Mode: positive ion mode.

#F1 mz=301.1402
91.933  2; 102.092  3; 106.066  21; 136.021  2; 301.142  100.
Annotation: Best ion formula, uncertain: C16H22NaO4+. This scan alone may not settle the call. tR 904 s.

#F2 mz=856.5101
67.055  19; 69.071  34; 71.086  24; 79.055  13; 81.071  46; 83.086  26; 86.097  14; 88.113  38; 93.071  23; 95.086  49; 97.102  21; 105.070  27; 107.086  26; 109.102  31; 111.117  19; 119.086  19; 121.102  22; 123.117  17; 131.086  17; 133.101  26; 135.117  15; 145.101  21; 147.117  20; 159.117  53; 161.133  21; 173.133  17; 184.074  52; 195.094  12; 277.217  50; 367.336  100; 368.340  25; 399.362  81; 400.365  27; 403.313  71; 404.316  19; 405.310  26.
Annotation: Low-mass fragments fit 161.133 C12H17+, 123.117 C9H15+, 121.102 C9H13+, 119.086 C9H11+, 111.117 C8H15+, 109.102 C8H13+, 107.086 C8H11+, 105.070 C8H9+, 97.102 C7H13+, 95.086 C7H11+, 93.071 C7H9+, 88.113 C5H14N+, 86.097 C5H12N+, 83.086 C6H11+, 81.071 C6H9+, 79.055 C6H7+, 71.086 C5H11+, 69.071 C5H9+, 67.055 C5H7+. tR 905 s.

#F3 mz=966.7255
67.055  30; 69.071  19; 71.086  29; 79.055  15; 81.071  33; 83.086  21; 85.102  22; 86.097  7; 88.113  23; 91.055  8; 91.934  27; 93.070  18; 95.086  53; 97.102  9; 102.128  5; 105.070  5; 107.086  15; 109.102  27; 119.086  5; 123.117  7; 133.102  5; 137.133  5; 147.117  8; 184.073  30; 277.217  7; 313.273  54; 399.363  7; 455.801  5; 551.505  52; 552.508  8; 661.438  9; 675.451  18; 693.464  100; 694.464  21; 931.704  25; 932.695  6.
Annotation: Low-mass fragments fit 133.102 C10H13+, 123.117 C9H15+, 109.102 C8H13+, 107.086 C8H11+, 105.070 C8H9+, 97.102 C7H13+, 95.086 C7H11+, 93.070 C7H9+, 91.055 C7H7+, 88.113 C5H14N+, 86.097 C5H12N+, 85.102 C6H13+, 83.086 C6H11+, 81.071 C6H9+, 79.055 C6H7+, 71.086 C5H11+, 69.071 C5H9+, 67.055 C5H7+. tR 906 s.

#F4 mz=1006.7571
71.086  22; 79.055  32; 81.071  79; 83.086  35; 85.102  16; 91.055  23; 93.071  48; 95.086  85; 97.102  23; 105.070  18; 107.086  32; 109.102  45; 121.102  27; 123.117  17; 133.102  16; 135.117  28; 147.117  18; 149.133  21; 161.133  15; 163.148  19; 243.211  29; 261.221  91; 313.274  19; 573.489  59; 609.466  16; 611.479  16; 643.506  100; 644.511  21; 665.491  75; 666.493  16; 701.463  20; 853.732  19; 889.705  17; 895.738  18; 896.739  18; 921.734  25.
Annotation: Low-mass fragments fit 133.102 C10H13+, 123.117 C9H15+, 121.102 C9H13+, 109.102 C8H13+, 107.086 C8H11+, 105.070 C8H9+, 97.102 C7H13+, 95.086 C7H11+, 93.071 C7H9+, 91.055 C7H7+, 85.102 C6H13+, 83.086 C6H11+, 81.071 C6H9+, 79.055 C6H7+, 71.086 C5H11+. tR 906 s.

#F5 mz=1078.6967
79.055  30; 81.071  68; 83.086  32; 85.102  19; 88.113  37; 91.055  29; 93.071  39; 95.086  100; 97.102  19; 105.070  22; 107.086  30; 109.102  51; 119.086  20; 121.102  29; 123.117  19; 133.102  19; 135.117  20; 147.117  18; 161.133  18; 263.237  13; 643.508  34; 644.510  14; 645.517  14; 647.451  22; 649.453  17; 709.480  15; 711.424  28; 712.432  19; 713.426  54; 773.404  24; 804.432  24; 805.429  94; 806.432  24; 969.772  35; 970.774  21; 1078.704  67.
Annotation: Low-mass fragments fit 133.102 C10H13+, 121.102 C9H13+, 119.086 C9H11+, 109.102 C8H13+, 107.086 C8H11+, 105.070 C8H9+, 97.102 C7H13+, 95.086 C7H11+, 93.071 C7H9+, 91.055 C7H7+, 88.113 C5H14N+, 85.102 C6H13+, 83.086 C6H11+, 81.071 C6H9+, 79.055 C6H7+. tR 906 s.

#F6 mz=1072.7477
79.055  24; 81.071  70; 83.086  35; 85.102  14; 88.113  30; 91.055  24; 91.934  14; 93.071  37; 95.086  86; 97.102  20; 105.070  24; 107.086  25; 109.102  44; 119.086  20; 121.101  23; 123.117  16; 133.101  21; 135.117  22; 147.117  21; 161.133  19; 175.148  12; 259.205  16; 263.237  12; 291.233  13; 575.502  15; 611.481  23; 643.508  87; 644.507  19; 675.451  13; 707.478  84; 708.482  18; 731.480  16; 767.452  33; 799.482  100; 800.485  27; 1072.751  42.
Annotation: Low-mass fragments fit 121.101 C9H13+, 119.086 C9H11+, 109.102 C8H13+, 107.086 C8H11+, 105.070 C8H9+, 97.102 C7H13+, 95.086 C7H11+, 93.071 C7H9+, 91.055 C7H7+, 88.113 C5H14N+, 85.102 C6H13+, 83.086 C6H11+, 81.071 C6H9+, 79.055 C6H7+. tR 908 s.

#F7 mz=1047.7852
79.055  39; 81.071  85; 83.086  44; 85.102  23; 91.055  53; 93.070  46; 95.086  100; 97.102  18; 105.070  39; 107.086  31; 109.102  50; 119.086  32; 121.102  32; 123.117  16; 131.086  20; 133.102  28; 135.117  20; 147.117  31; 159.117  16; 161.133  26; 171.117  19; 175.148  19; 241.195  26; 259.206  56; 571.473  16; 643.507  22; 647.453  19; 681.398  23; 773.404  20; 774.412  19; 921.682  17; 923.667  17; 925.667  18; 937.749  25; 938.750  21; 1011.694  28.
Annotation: Low-mass fragments fit 133.102 C10H13+, 131.086 C10H11+, 121.102 C9H13+, 119.086 C9H11+, 109.102 C8H13+, 107.086 C8H11+, 105.070 C8H9+, 97.102 C7H13+, 95.086 C7H11+, 93.070 C7H9+, 91.055 C7H7+, 85.102 C6H13+, 83.086 C6H11+, 81.071 C6H9+, 79.055 C6H7+. tR 909 s.

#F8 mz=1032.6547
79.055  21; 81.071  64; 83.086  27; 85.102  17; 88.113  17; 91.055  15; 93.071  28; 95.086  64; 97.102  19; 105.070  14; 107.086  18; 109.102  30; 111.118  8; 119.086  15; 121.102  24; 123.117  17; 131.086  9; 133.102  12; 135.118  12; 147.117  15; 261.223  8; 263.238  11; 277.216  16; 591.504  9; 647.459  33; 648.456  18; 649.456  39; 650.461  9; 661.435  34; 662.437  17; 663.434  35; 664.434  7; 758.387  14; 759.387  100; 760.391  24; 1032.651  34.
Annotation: Low-mass fragments fit 135.118 C10H15+, 133.102 C10H13+, 131.086 C10H11+, 123.117 C9H15+, 121.102 C9H13+, 119.086 C9H11+, 111.118 C8H15+, 109.102 C8H13+, 107.086 C8H11+, 105.070 C8H9+, 97.102 C7H13+, 95.086 C7H11+, 93.071 C7H9+, 91.055 C7H7+, 88.113 C5H14N+, 85.102 C6H13+, 83.086 C6H11+, 81.071 C6H9+, 79.055 C6H7+. tR 910 s.

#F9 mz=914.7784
67.055  70 C5H7+; 69.071  37 C5H9+; 71.086  9 C5H11+; 79.055  26 C6H7+; 81.071  80 C6H9+; 83.086  28 C6H11+; 91.055  16 C7H7+; 91.932  14; 93.070  42 C7H9+; 95.086  74 C7H11+; 97.065  7 C6H9O+; 97.102  17 C7H13+; 105.070  14 C8H9+; 107.086  27 C8H11+; 109.102  36 C8H13+; 119.086  8 C9H11+; 121.102  26 C9H13+; 123.117  15 C9H15+; 131.086  7 C10H11+; 133.101  12 C10H13+; 135.117  29 C10H15+; 147.117  7 C11H15+; 149.133  11 C11H17+; 161.133  8 C12H17+; 261.221  8 C18H29O+; 277.216  10 C18H29O2+; 279.233  11 C18H31O2+; 601.519  52 C39H69O4+; 602.520  11; 603.535  25 C39H71O4+; 613.480  17 C39H65O5+; 615.499  100 C39H67O5+; 616.501  23; 617.513  69 C39H69O5+; 618.519  14; 897.760  9 C57H101O7+ (loss of NH3).
Annotation: Best ion formula, uncertain: C57H104NO7+. tR 910 s.

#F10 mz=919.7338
67.055  45 C5H7+; 69.071  39 C5H9+; 71.086  7 C5H11+; 79.055  17 C6H7+; 81.071  60 C6H9+; 83.086  30 C6H11+; 85.102  7 C6H13+; 91.055  9 C7H7+; 91.934  7; 93.071  27 C7H9+; 95.086  61 C7H11+; 97.102  19 C7H13+; 102.128  12; 105.070  9 C8H9+; 107.086  18 C8H11+; 109.102  33 C8H13+; 119.086  8 C9H11+; 121.101  26 C9H13+; 123.117  16 C9H15+; 135.117  18 C10H15+; 149.133  11 C11H17+; 184.074  13; 263.237  11; 265.254  9; 317.209  12 C18H30NaO3+; 319.225  16 C18H32NaO3+; 339.291  9; 601.519  93; 602.522  61; 603.535  44; 604.539  25; 637.483  16; 639.497  9; 883.772  12; 884.782  12; 919.736  100 precursor.
Annotation: Best ion formula, uncertain: C57H100NaO7+. tR 911 s.

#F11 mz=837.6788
59.061  50 C2H7N2+; 67.055  18 C5H7+; 69.071  14 C5H9+; 71.074  12; 71.086  13 C5H11+; 81.071  29 C6H9+; 83.086  13 C6H11+; 86.097  89 C5H12N+; 91.931  20; 93.071  14 C7H9+; 95.086  21 C7H11+; 97.102  11 C7H13+; 105.071  12 C8H9+; 107.086  11 C8H11+; 109.102  16 C8H13+; 111.117  10 C8H15+; 121.102  13 C9H13+; 125.001  9; 133.101  15 C10H13+; 135.117  12 C10H15+; 145.101  11 C11H13+; 146.982  66; 147.117  11 C11H15+; 159.117  18 C12H15+; 184.074  77; 363.251  21; 367.336  40; 368.340  23; 385.347  19; 386.350  14; 435.205  32; 654.617  90; 655.620  22; 729.584  9; 778.607  37 C44H86NNaO6P+ (loss of C3H9N); 837.682  100 precursor.
Annotation: Ion C47H95N2NaO6P+, likely [M+Na]+ of C47H95N2O6P; structure open. tR 912 s.

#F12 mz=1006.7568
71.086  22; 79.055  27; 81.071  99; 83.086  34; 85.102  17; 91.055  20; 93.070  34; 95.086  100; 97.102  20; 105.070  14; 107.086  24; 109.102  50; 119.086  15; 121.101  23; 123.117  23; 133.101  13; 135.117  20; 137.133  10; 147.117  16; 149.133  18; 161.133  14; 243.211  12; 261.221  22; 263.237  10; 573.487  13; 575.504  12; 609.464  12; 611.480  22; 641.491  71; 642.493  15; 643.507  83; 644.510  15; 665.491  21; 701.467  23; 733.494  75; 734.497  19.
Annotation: Low-mass fragments fit 123.117 C9H15+, 121.101 C9H13+, 119.086 C9H11+, 109.102 C8H13+, 107.086 C8H11+, 105.070 C8H9+, 97.102 C7H13+, 95.086 C7H11+, 93.070 C7H9+, 91.055 C7H7+, 85.102 C6H13+, 83.086 C6H11+, 81.071 C6H9+, 79.055 C6H7+, 71.086 C5H11+. tR 915 s.

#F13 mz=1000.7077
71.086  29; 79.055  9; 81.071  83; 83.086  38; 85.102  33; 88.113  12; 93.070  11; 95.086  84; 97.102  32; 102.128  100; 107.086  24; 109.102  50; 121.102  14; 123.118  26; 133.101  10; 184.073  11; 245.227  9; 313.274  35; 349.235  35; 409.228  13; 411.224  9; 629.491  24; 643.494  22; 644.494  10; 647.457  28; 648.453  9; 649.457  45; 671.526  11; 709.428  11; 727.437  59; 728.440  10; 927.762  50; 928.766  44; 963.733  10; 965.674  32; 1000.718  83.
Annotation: Neutral losses: H2O + NH3 to 965.674. Low-mass fragments fit 123.118 C9H15+, 121.102 C9H13+, 109.102 C8H13+, 107.086 C8H11+, 102.128 C6H16N+, 97.102 C7H13+, 95.086 C7H11+, 93.070 C7H9+, 88.113 C5H14N+, 85.102 C6H13+, 83.086 C6H11+, 81.071 C6H9+, 79.055 C6H7+, 71.086 C5H11+. tR 916 s.

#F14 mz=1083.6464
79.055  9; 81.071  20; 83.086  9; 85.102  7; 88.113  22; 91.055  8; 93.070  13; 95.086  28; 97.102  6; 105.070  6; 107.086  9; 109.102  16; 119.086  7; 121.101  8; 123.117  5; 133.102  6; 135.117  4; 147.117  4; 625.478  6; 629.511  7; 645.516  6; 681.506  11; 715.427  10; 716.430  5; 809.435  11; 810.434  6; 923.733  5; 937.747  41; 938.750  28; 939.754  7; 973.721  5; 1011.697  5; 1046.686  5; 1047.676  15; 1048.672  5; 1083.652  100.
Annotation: Neutral losses: HCl to 1047.676. Low-mass fragments fit 133.102 C10H13+, 119.086 C9H11+, 109.102 C8H13+, 107.086 C8H11+, 105.070 C8H9+, 97.102 C7H13+, 95.086 C7H11+, 93.070 C7H9+, 91.055 C7H7+, 88.113 C5H14N+, 85.102 C6H13+, 83.086 C6H11+, 81.071 C6H9+, 79.055 C6H7+. tR 916 s.

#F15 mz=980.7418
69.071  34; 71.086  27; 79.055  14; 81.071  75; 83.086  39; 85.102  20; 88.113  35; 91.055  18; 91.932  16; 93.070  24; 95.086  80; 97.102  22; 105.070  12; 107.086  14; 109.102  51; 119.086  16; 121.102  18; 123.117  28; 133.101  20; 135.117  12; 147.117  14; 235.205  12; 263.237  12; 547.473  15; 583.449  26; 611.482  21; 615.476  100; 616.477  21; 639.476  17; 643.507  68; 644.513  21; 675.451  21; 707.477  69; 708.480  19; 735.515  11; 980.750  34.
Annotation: Low-mass fragments fit 147.117 C11H15+, 123.117 C9H15+, 121.102 C9H13+, 119.086 C9H11+, 109.102 C8H13+, 107.086 C8H11+, 105.070 C8H9+, 97.102 C7H13+, 95.086 C7H11+, 93.070 C7H9+, 91.055 C7H7+, 88.113 C5H14N+, 85.102 C6H13+, 83.086 C6H11+, 81.071 C6H9+, 79.055 C6H7+, 71.086 C5H11+, 69.071 C5H9+. tR 916 s.

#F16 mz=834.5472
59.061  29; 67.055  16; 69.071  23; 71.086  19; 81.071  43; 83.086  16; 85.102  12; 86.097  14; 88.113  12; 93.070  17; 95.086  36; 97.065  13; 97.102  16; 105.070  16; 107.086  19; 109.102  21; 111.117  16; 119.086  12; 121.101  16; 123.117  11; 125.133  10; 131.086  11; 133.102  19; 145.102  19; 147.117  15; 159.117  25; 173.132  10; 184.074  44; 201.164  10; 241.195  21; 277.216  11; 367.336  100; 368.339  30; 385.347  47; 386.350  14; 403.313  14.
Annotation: Low-mass fragments fit 133.102 C10H13+, 125.133 C9H17+, 123.117 C9H15+, 119.086 C9H11+, 111.117 C8H15+, 109.102 C8H13+, 107.086 C8H11+, 105.070 C8H9+, 97.102 C7H13+, 95.086 C7H11+, 93.070 C7H9+, 88.113 C5H14N+, 86.097 C5H12N+, 85.102 C6H13+, 83.086 C6H11+, 81.071 C6H9+, 71.086 C5H11+, 69.071 C5H9+, 67.055 C5H7+, 59.061 C2H7N2+. tR 916 s.

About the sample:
Sample origin: Homo sapiens
Instrument: Q-Exactive
Preparation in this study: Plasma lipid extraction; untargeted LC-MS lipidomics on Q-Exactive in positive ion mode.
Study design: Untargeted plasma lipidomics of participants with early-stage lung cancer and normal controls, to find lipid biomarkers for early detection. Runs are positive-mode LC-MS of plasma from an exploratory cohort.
Material: plasma
Method: positive mode LC-MS, Q-Exactive
Clinical group: early-stage lung cancer
Project: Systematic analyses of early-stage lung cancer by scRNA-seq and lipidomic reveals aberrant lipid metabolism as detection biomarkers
